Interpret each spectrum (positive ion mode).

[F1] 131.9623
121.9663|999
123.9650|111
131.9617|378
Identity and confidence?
Likely inorganic or metal-containing ion. A better scan would help confirm this. (p = 0.59). tR 854 s.

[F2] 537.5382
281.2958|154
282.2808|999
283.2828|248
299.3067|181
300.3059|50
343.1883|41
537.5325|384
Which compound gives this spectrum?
Ion formula C34H69N2O2+; adduct and structure open. A better scan would help confirm this. tR 857 s.

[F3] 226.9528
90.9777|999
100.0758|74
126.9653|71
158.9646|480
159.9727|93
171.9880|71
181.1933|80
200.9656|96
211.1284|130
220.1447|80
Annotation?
Reads as salt cluster ion (C3HO4F3Na3+). A better scan would help confirm this. (p = 0.95). tR 870 s.

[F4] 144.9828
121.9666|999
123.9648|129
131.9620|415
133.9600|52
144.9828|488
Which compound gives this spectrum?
Likely inorganic or metal-containing ion. A better scan would help confirm this. (p = 0.76). tR 872 s.

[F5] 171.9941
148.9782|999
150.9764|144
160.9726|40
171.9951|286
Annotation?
Likely inorganic or metal-containing ion. A better scan would help confirm this. (p = 0.78). tR 874 s.

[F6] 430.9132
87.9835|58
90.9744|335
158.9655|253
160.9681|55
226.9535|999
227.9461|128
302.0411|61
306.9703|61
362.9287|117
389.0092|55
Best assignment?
Likely inorganic or metal-containing ion. (p = 0.80). tR 875 s.

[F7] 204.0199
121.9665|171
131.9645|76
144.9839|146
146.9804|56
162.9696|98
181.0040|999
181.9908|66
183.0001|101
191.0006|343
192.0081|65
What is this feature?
Reads as iron adduct ion (FeC5H12N2O3+). (p = 0.84). tR 876 s.

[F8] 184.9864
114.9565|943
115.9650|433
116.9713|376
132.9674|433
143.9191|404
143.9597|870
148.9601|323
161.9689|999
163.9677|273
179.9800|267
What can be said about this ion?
Likely inorganic or metal-containing ion. (p = 0.80). tR 880 s.

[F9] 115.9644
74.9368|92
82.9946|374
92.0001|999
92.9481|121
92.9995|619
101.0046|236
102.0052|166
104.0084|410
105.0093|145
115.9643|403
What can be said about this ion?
Likely inorganic or metal-containing ion. A better scan would help confirm this. (p = 0.78). tR 881 s.

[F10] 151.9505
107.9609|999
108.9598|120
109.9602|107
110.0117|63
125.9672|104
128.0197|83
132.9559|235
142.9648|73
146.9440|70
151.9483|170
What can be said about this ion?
Likely inorganic or metal-containing ion. (p = 0.80). tR 881 s.

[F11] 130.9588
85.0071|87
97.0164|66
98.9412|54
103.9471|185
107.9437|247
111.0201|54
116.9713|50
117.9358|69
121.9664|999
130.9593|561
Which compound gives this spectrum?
Likely inorganic or metal-containing ion. (p = 0.80). tR 881 s.

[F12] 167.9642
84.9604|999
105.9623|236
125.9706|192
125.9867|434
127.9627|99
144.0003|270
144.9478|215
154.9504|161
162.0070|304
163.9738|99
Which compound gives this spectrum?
Likely inorganic or metal-containing ion. (p = 0.80). tR 882 s.

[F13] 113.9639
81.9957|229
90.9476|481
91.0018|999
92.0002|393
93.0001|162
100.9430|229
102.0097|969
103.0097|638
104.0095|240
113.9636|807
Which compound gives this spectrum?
Reads as iron adduct ion (FeC2H4NO+). A better scan would help confirm this. (p = 0.94). tR 883 s.

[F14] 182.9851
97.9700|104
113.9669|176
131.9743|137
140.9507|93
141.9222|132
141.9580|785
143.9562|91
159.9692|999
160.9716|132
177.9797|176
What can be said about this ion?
Likely inorganic or metal-containing ion. (p = 0.80). tR 884 s.

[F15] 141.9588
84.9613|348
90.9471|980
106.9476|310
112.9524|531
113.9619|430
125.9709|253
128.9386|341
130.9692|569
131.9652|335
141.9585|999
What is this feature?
Likely inorganic or metal-containing ion. A better scan would help confirm this. (p = 0.78). tR 885 s.

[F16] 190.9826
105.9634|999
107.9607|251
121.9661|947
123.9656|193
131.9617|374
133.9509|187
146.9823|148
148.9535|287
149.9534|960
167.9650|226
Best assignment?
Likely inorganic or metal-containing ion. A better scan would help confirm this. (p = 0.78). tR 887 s.

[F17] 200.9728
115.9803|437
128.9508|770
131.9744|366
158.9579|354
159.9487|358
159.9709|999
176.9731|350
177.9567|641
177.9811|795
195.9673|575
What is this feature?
Likely inorganic or metal-containing ion. (p = 0.80). tR 888 s.

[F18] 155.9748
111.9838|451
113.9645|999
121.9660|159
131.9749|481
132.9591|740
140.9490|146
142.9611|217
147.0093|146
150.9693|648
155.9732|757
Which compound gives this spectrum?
Likely inorganic or metal-containing ion. (p = 0.80). tR 890 s.

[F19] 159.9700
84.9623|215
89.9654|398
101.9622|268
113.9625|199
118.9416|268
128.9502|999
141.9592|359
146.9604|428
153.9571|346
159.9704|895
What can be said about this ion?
Likely inorganic or metal-containing ion. A better scan would help confirm this. (p = 0.78). tR 893 s.

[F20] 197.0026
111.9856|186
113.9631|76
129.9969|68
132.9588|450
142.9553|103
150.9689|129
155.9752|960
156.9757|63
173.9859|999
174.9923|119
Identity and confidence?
Likely inorganic or metal-containing ion. (p = 0.80). tR 896 s.

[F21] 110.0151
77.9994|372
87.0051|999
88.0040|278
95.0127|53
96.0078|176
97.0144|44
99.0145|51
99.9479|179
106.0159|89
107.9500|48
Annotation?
No annotation. tR 900 s.

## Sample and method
Source: Citrus sinensis
Instrument: maXis 4G
Preparation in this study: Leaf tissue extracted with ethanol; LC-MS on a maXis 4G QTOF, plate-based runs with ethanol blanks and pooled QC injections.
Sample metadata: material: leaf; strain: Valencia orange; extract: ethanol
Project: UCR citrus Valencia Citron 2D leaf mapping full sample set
